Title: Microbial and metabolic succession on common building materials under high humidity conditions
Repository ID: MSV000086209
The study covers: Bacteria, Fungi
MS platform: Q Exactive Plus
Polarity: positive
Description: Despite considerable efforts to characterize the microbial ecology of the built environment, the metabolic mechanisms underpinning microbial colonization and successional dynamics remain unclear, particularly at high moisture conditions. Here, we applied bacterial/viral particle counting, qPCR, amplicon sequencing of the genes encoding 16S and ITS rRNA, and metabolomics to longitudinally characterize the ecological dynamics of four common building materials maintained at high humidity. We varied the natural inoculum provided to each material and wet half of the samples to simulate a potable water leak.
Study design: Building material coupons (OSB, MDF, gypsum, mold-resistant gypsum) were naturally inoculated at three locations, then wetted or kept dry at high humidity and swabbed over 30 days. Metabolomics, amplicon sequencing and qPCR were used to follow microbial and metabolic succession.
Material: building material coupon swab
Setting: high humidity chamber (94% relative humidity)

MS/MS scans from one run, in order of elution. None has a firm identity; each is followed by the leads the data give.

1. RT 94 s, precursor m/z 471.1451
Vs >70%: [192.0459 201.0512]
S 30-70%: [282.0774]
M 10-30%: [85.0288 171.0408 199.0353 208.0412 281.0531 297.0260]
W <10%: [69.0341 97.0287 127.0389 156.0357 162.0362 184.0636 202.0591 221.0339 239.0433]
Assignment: Small ions: 97.0287 C5H5O2+, 85.0288 C4H5O2+, 69.0341 C4H5O+.

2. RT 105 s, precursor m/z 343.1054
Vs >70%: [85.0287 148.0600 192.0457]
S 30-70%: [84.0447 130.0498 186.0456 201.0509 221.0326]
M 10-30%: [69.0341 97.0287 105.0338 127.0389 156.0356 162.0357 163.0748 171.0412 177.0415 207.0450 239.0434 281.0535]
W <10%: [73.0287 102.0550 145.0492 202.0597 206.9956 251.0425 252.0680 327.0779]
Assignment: Small ions: 130.0498 C5H8NO3+, 102.0550 C4H8NO2+, 97.0287 C5H5O2+, 85.0287 C4H5O2+, 84.0447 C4H6NO+, 73.0287 C3H5O2+, 69.0341 C4H5O+.

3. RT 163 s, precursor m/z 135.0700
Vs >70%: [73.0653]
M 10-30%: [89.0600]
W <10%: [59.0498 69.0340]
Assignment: Small ions: 73.0653 C4H9O+, 69.0340 C4H5O+.

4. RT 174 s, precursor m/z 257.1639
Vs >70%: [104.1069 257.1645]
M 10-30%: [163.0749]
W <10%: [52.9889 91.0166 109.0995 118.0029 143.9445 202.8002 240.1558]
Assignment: Ion formula probably C16H21N2O+. Confidence 0.62.
Peaks: 104.1069 C5H14NO+ | 257.1645 precursor

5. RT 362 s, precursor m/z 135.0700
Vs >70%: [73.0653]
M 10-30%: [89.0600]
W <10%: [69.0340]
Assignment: Small ions: 73.0653 C4H9O+.

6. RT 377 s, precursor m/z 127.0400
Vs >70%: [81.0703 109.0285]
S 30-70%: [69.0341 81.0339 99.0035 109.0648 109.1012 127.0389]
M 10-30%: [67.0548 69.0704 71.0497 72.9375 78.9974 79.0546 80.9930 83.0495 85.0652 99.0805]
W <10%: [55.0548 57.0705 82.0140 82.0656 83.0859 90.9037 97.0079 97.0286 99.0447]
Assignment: The ion is C6H7O3+. Some main peaks are unassigned, so the spectrum may be mixed.

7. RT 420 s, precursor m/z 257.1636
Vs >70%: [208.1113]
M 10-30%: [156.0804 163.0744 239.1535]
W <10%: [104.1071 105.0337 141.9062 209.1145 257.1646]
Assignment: [M+H]+ of C16H20N2O; a weak lead is Chanoclavine-I, CNC1Cc2c[nH]c3cccc(c23)C1C=C(C)CO or something close to it. Confidence 0.55.
Structure candidates for C16H20N2O [M+H]+, most likely first: Chanoclavine-I, CNC1Cc2c[nH]c3cccc(c23)C1C=C(C)CO 0.45 | Paliclavine, C=C(C)C(O)C1c2cccc3[nH]cc(c23)CC1NC 0.13 | Fumigaclavine B, CC1CN(C)C2Cc3c[nH]c4cccc(c34)C2C1O 0.09 | something else 0.33
Peaks: 104.1071 C5H14NO+ | 105.0337 C7H5O+ | 156.0804 C11H10N+ | 208.1113 C15H14N+ | 239.1535 C16H19N2+ | 257.1646 precursor

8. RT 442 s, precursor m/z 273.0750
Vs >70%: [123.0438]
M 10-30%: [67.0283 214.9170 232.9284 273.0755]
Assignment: Ion formula probably C15H13O5+. Confidence 0.89.
Peaks: 123.0438 C7H7O2+ | 273.0755 precursor
